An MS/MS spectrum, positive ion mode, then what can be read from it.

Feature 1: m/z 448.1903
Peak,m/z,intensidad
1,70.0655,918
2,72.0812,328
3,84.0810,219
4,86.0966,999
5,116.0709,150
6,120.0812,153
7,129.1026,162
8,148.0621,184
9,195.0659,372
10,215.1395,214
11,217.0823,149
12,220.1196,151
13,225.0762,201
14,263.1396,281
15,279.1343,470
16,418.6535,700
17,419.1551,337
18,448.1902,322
By mass alone: 148.0621 C6H6N5+, 129.1026 C6H13N2O+, 120.0812 C8H10N+, 116.0709 C5H10NO2+, 86.0966 C5H12N+, 84.0810 C5H10N+, 72.0812 C4H10N+, 70.0655 C4H8N+. No confident formula. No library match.
